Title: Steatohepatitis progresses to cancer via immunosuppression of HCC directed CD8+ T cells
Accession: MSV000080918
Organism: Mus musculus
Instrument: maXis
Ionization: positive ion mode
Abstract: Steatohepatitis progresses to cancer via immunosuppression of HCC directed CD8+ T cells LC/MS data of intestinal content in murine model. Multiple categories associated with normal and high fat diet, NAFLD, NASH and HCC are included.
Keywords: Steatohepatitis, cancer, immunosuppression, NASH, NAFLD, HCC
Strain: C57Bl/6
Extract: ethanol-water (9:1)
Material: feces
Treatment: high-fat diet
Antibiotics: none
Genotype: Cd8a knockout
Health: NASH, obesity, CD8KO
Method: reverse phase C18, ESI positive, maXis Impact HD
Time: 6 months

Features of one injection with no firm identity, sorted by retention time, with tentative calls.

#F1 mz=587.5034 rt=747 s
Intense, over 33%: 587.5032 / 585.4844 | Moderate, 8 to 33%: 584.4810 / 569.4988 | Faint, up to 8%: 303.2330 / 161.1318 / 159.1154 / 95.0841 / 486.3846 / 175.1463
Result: Tentative composition C38H67O4+.

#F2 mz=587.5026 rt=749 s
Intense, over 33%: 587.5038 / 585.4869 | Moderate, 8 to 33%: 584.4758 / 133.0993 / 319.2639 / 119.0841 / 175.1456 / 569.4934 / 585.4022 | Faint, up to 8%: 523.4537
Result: Tentative composition C38H67O4+.

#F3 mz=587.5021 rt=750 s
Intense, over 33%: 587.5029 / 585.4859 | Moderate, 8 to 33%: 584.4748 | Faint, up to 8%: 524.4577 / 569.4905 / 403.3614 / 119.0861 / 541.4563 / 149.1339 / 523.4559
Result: Mass differences fit H2O to 569.4905, C2H6O to 541.4563. Tentative composition C38H67O4+. This scan alone may not settle the call.

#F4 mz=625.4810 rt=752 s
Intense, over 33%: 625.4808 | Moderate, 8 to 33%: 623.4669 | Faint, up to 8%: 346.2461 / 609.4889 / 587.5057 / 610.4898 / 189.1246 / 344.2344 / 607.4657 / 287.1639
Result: Tentative composition C38H66NaO5+. This ion alone may not settle the call.

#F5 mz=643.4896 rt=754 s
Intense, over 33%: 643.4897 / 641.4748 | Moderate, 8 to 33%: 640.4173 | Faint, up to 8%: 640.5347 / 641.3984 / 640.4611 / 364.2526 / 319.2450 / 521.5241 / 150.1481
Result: Tentative composition C38H68NaO6+. This scan alone may not settle the call.

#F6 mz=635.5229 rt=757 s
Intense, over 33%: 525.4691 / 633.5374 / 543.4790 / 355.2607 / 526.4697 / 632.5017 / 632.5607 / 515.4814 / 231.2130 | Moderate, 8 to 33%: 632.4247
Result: The ion is C39H71O6+. This scan alone may not settle the call.

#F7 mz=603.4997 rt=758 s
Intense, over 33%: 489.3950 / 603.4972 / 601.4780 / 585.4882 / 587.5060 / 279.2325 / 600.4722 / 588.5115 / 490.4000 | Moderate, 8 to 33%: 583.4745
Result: Mass differences fit H2O to 585.4882. Tentative composition C38H67O5+.

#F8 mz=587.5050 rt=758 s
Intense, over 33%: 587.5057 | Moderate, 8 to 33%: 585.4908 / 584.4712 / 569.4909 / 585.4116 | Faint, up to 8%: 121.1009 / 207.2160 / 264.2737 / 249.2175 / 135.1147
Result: Mass differences fit H2O to 569.4909. Fragments with one fitting formula: 121.1009 C9H13+.
